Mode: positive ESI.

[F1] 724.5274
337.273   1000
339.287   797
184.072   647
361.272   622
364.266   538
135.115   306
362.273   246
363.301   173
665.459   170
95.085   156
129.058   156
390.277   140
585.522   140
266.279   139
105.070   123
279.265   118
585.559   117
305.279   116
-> Main product ions: 339.287 C21H39O3+, 337.273 C21H37O3+. Best ion formula, uncertain: C41H75NO7P+. (p = 0.75). Elutes at 6.5 min.

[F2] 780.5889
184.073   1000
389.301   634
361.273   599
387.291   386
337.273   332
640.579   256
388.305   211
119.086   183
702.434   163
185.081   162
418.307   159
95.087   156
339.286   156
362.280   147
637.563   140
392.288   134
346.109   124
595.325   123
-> Peaks explained: 640.579 C39H79NO3P+, 361.273 C23H37O3+, 337.273 C21H37O3+. Best ion formula, uncertain: C45H83NO7P+. (p = 0.83). Elutes at 6.6 min.

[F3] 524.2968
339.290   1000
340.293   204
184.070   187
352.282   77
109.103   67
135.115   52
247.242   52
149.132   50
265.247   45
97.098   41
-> The ion is C24H47NO9P+. This scan alone may not settle the call. (p = 0.98). Elutes at 6.7 min.

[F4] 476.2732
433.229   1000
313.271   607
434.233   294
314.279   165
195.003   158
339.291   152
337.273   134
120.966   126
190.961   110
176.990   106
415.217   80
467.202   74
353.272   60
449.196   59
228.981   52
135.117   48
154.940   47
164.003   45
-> Peaks explained: 195.003 C3H9NaO6P+, 135.117 C10H15+. Tentatively the lipid LPE 16:0 (C21H44NO7P, [M+Na]+). Elutes at 6.8 min.

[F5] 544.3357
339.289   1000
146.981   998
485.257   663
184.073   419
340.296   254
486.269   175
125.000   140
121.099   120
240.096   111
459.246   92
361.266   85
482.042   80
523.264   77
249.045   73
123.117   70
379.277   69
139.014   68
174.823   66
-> Assigned ions: 339.289 C21H39O3+, 146.981 C2H5NaO4P+. Tentatively the lipid LPC 18:1 (C26H52NO7P, [M+Na]+). (p = 0.58). Elutes at 6.9 min.

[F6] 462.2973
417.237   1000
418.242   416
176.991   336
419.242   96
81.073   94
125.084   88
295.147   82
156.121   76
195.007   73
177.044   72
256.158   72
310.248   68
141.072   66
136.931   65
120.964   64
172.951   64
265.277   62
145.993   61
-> Best ion formula, uncertain: C23H45NO6P+. This ion alone may not settle the call. Elutes at 7.0 min.

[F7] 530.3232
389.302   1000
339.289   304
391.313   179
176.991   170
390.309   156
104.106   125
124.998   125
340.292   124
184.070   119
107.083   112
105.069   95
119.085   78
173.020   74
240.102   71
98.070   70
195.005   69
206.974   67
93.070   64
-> Fragments: 339.289 C21H39O3+, 240.102 C15H14NO2+, 173.020 C3H10O6P+, 119.085 C9H11+, 105.069 C8H9+, 104.106 C5H14NO+. The ion is C27H49NO7P+. Elutes at 7.0 min.

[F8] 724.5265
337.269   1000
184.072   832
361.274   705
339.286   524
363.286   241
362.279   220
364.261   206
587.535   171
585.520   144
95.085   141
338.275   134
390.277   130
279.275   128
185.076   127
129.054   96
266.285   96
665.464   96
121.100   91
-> The ion is C41H75NO7P+. This scan alone may not settle the call. Elutes at 7.0 min.

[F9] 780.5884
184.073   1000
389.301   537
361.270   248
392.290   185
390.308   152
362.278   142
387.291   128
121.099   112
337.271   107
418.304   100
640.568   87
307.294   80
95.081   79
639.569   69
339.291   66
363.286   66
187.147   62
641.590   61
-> Best ion formula, uncertain: C45H83NO7P+. This scan alone may not settle the call. (p = 0.85). Elutes at 7.0 min.

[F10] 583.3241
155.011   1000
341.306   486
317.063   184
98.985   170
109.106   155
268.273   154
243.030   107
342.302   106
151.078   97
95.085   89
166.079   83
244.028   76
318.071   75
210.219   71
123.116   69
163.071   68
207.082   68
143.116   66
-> Best ion formula, uncertain: C32H48NaO8+. This scan alone may not settle the call. Elutes at 7.1 min.

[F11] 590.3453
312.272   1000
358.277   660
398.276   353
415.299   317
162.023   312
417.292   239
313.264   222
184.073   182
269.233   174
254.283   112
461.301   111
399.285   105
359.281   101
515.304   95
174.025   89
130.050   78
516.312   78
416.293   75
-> Main product ions: 415.299 C22H43N2O3S+, 358.277 C20H40NO2S+, 312.272 C19H38NS+. C28H52N3O8S+; most likely C28H51N3O8S as [M+H]+. No structure assigned. (p = 0.88). Elutes at 7.1 min.

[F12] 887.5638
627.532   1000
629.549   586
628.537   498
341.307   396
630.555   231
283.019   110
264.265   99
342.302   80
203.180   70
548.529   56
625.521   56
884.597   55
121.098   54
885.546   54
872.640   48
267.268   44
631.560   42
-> Assigned ions: 629.549 C41H73O4+, 627.532 C41H71O4+, 267.268 C18H35O+, 203.180 C15H23+. Tentatively the lipid PI 38:4 (C47H83O13P, [M+H]+). (p = 0.52). Elutes at 7.1 min.

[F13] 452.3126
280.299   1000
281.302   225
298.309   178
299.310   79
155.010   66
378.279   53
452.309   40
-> Fragment formulas: 298.309 C19H40NO+, 280.299 C19H38N+. Tentatively the lipid LPE O-17:1 (C22H46NO6P, [M+H]+). (p = 0.63). Elutes at 7.2 min.

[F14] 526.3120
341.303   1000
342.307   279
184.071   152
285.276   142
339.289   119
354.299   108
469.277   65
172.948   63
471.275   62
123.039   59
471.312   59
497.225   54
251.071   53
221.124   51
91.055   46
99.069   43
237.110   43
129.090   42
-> Fragment formulas: 354.299 C21H40NO3+, 341.303 C21H41O3+, 339.289 C21H39O3+. Probably LPS 18:0, C24H48NO9P, as [M+H]+. (p = 0.75). Elutes at 7.2 min.

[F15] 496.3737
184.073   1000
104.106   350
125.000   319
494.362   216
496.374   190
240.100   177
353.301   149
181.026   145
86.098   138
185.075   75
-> C25H55NO6P+; most likely C25H54NO6P as [M+H]+. No structure assigned. Class: Glycerophospholipids. This scan alone may not settle the call. (p = 0.81). Elutes at 7.2 min.
Candidates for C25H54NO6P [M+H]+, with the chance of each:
0.18 1-O-Hexadecyl-2-O-methyl-rac-glycero-3-phosphocholine, CCCCCCCCCCCCCCCCOCC(COP(=O)([O-])OCC[N+](C)(C)C)OC
0.05 1-O-hexadecyl-2-C-methyl-3-phosphatidylcholine, CCCCCCCCCCCCCCCCOCC(C)(O)COP(=O)([O-])OCC[N+](C)(C)C
0.77 not listed

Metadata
Organism: Homo sapiens
MS platform: maXis
Preparation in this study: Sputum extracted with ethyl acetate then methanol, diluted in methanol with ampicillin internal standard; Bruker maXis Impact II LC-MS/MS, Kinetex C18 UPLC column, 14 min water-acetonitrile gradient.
Run details: clinical group: cystic fibrosis; extract: ethyl acetate and methanol; method: Bruker maXis Impact II, C18 reversed-phase LC-MS/MS; material: sputum
Dataset: Longitudinal CF Sputum Samples
Keywords: Cystic Fibrosis
Accession: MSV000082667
